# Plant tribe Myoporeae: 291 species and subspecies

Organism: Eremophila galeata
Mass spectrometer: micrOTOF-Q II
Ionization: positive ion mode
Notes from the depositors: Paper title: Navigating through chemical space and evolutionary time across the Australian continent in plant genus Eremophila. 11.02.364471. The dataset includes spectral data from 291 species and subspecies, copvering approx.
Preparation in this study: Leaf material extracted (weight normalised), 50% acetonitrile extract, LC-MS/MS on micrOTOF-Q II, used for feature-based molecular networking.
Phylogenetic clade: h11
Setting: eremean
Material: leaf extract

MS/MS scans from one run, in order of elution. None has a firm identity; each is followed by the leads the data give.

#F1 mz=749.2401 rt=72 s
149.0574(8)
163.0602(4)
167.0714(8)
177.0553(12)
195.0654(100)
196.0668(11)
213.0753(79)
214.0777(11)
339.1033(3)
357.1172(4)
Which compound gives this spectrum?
Tentative composition C32H45O20+. This scan alone may not settle the call. Confidence 0.57.
Assigned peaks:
- 357.1172 C16H21O9+
- 213.0753 C10H13O5+
- 195.0654 C10H11O4+
- 177.0553 C10H9O3+
- 167.0714 C9H11O3+
Chance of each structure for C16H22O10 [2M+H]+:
- Swertiamarin, C=CC1C(OC2OC(CO)C(O)C(O)C2O)OC=C2C(=O)OCCC21O, p=20%
- CC1CC(=O)C2(O)C(C=O)=COC(OC3OC(CO)C(O)C(O)C3O)C12 (in silico), p=4%
- not listed, p=76%

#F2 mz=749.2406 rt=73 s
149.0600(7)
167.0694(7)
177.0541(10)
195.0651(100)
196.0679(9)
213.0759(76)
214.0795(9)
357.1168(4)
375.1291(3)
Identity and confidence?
Tentative composition C32H45O20+. This scan alone may not settle the call. Confidence 0.60.
Assigned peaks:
- 357.1168 C16H21O9+
- 213.0759 C10H13O5+
- 195.0651 C10H11O4+
- 177.0541 C10H9O3+
- 167.0694 C9H11O3+
- 149.0600 C9H9O2+
Chance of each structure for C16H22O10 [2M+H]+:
- Swertiamarin, C=CC1C(OC2OC(CO)C(O)C(O)C2O)OC=C2C(=O)OCCC21O, p=20%
- CC1CC(=O)C2(O)C(C=O)=COC(OC3OC(CO)C(O)C(O)C3O)C12 (in silico), p=4%
- not listed, p=76%

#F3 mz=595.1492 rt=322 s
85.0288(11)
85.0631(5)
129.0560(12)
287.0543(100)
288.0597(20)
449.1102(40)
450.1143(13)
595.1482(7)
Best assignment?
Ion C30H27O13+, likely [M+H]+ of C30H26O13; structure open. Class: Flavonoids. Confidence 0.73.
Assigned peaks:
- 595.1482 precursor
- 449.1102 C21H21O11+ (loss of C9H6O2)
- 287.0543 C15H11O6+
- 129.0560 C6H9O3+
- 85.0631 C5H9O+
- 85.0288 C4H5O2+
Chance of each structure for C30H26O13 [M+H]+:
- Tiliroside, O=C(C=Cc1ccc(O)cc1)OCC1OC(Oc2c(-c3ccc(O)cc3)oc3cc(O)cc(O)c3c2=O)C(O)C(O)C1O, p=10%
- buddlenoid A, O=C(C=Cc1ccc(O)cc1)OCC1OC(Oc2cc(O)c3c(=O)c(O)c(-c4ccc(O)cc4)oc3c2)C(O)C(O)C1O, p=5%
- O=C(C=Cc1ccc(O)cc1)OCC1OC(Oc2cc3c(O)cc(=O)cc-3oc2-c2ccc(O)c(O)c2)C(O)C(O)C1O, p=4%
- 7-O-(4-Hydroxycinnamoyl) astragalin, O=C(C=Cc1ccc(O)cc1)Oc1cc(O)c2c(=O)c(OC3OC(CO)C(O)C(O)C3O)c(-c3ccc(O)cc3)oc2c1, p=3%
- not listed, p=78%

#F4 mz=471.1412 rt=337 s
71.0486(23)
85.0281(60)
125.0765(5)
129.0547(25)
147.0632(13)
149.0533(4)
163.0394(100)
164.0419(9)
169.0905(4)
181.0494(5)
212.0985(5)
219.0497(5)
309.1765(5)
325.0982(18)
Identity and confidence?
Likely metal adduct ion. Confidence 0.58.

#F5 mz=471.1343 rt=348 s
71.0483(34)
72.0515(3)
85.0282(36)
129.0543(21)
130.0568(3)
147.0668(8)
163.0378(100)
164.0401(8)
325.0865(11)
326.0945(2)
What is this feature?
Likely metal adduct ion. Confidence 0.58.

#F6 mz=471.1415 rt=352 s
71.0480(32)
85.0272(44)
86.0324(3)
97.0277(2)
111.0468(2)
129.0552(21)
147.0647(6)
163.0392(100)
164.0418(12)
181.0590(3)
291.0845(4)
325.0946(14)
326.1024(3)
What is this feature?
Likely metal adduct ion. Confidence 0.58.

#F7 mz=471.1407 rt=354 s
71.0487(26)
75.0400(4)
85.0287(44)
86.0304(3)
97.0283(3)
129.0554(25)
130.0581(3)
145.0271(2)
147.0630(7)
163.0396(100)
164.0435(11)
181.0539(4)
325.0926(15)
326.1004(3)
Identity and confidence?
Likely metal adduct ion. Confidence 0.58.

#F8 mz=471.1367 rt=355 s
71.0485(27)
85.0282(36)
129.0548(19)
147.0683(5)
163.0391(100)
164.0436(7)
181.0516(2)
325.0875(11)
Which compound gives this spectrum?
Likely metal adduct ion. Confidence 0.58.

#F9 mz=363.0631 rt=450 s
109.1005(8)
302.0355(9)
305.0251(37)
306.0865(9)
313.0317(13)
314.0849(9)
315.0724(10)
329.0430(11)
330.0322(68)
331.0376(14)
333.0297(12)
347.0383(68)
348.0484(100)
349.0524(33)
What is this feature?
Likely metal adduct ion. Confidence 0.63.

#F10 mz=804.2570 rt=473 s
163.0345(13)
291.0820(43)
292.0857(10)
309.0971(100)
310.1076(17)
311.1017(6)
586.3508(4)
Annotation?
Tentative composition C34H46NO21+. This scan alone may not settle the call. Confidence 0.76.
Assigned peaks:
- 310.1076 C18H16NO4+
- 309.0971 C15H17O7+

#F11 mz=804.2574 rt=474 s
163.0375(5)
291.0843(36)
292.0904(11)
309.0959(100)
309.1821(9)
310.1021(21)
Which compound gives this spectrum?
Tentative composition C34H46NO21+. This scan alone may not settle the call. Confidence 0.76.
Assigned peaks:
- 309.1821 C21H25O2+
- 309.0959 C15H17O7+
- 291.0843 C15H15O6+
- 163.0375 C9H7O3+

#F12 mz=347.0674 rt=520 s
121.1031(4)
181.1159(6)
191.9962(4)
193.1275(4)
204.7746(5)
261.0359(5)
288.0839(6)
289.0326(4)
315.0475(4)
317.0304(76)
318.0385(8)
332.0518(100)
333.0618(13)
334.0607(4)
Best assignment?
Likely metal adduct ion. This scan alone may not settle the call. Confidence 0.63.

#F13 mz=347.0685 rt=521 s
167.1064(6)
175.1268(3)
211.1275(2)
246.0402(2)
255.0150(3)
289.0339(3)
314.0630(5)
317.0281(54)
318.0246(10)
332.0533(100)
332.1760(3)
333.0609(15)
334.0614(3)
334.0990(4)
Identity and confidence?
Likely metal adduct ion. This scan alone may not settle the call. Confidence 0.54.

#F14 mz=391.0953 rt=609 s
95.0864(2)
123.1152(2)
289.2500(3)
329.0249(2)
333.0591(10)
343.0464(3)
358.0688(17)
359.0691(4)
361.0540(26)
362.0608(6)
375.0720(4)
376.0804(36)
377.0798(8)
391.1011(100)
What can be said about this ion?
Likely metal adduct ion. Confidence 0.60.

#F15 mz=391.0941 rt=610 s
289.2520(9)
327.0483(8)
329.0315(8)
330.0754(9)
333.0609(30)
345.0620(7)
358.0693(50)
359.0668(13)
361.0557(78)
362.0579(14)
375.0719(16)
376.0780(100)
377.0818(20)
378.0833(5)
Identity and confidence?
Likely metal adduct ion. Confidence 0.60.

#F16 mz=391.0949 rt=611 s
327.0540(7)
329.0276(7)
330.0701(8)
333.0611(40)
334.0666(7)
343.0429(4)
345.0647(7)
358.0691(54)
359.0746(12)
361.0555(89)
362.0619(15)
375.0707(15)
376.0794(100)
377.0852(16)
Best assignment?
Likely metal adduct ion. Confidence 0.60.

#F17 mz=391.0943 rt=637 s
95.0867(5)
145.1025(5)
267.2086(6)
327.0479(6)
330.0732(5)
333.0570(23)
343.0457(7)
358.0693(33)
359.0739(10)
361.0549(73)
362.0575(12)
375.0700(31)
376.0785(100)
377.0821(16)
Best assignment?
Likely metal adduct ion. Confidence 0.60.

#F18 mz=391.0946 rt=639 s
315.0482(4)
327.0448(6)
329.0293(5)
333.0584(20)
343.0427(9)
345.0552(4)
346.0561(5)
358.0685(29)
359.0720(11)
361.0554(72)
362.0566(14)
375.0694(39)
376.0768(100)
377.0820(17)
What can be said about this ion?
Likely metal adduct ion. Confidence 0.60.

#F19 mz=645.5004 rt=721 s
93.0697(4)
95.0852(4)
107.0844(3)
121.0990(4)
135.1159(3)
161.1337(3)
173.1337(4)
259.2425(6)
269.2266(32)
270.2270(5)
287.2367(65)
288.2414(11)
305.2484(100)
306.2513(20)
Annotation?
Tentative composition C40H69O6+. Confidence 0.66.
Assigned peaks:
- 305.2484 C20H33O2+
- 287.2367 C20H31O+
- 269.2266 C20H29+
- 259.2425 C19H31+
- 95.0852 C7H11+
Chance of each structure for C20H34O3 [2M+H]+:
- CC1(C)CC(O)CC2(C)C1C(O)CC13CC(CCC12)C(C)(O)C3, p=5%
- Trichodermanin D, CC1CCC2(O)CC3(C)CC(O)C4C3C1(CCC4(C)O)C2(C)C, p=5%
- CC12CC(O)C(O)CC1CCC1C2CCC2(C)C1CCC2(C)O, p=4%
- not listed, p=86%

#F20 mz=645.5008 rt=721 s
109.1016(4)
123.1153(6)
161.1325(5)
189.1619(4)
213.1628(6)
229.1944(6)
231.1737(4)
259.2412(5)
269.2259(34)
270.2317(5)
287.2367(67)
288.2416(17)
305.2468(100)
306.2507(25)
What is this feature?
Tentative composition C40H69O6+. Confidence 0.66.
Assigned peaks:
- 305.2468 C20H33O2+
- 287.2367 C20H31O+
- 269.2259 C20H29+
- 259.2412 C19H31+
- 231.1737 C16H23O+
- 229.1944 C17H25+
- 213.1628 C16H21+
- 189.1619 C14H21+

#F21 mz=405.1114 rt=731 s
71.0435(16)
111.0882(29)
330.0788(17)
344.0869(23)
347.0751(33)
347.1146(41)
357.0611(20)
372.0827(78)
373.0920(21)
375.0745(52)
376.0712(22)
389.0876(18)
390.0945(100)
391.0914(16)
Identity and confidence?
Tentatively 5,3'-Dihydroxy-3,6,7,4',5'-pentamethoxyflavone, COc1cc(-c2oc3cc(OC)c(OC)c(O)c3c(=O)c2OC)cc(O)c1OC or a related isomer (C20H20O9, [M+H]+). Class: Flavonoids. Confidence 0.52.
Assigned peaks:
- 389.0876 C19H17O9+ (loss of CH4)
- 375.0745 C18H15O9+ (loss of C2H6)
- 373.0920 C19H17O8+ (loss of CH4O)
- 357.0611 C18H13O8+ (loss of C2H8O)
- 347.1146 C18H19O7+ (loss of C2H2O2)
- 347.0751 C17H15O8+ (loss of C3H6O)

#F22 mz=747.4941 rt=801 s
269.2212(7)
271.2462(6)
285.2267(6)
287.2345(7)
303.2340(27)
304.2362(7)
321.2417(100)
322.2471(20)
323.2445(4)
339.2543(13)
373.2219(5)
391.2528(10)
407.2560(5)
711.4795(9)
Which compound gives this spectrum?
Tentative composition C43H72O8P+. Confidence 0.58.
Assigned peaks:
- 339.2543 C20H35O4+
- 321.2417 C20H33O3+
- 303.2340 C20H31O2+
- 287.2345 C20H31O+

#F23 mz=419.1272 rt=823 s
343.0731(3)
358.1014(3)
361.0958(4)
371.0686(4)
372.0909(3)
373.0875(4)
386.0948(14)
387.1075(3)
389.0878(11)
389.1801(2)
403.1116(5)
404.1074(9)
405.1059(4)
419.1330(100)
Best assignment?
Likely iron adduct ion: FeC16H29NO8+. Confidence 0.66.

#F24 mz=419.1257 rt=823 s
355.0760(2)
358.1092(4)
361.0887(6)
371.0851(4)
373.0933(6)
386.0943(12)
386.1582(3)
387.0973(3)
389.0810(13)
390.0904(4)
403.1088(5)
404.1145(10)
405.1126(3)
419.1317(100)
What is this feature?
Likely iron adduct ion: FeC16H29NO8+. Confidence 0.66.

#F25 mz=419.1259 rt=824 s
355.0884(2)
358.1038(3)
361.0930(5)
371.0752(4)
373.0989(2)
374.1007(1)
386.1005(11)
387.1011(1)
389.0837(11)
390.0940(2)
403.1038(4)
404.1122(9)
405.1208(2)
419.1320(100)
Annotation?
Likely iron adduct ion: FeC16H29NO8+. Confidence 0.66.

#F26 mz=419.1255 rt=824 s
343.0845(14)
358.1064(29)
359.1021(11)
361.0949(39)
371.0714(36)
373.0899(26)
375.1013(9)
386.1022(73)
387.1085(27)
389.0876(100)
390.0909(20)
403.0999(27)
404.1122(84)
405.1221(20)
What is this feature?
Likely iron adduct ion: FeC16H29NO8+. Confidence 0.66.

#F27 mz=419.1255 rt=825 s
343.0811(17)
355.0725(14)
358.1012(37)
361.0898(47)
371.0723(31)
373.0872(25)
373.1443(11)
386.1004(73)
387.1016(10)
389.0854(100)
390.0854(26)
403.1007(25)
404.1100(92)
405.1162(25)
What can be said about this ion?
Likely iron adduct ion: FeC16H29NO8+. Confidence 0.66.

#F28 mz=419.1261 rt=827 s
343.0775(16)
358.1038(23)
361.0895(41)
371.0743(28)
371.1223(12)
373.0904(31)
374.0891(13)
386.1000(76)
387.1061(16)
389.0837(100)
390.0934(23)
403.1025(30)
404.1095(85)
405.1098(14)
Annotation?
Likely iron adduct ion: FeC16H29NO8+. Confidence 0.66.

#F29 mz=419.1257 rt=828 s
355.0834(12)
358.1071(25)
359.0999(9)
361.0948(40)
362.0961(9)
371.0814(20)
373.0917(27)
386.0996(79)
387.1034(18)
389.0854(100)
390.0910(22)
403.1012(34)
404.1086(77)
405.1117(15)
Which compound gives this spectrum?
Likely iron adduct ion: FeC16H29NO8+. Confidence 0.66.
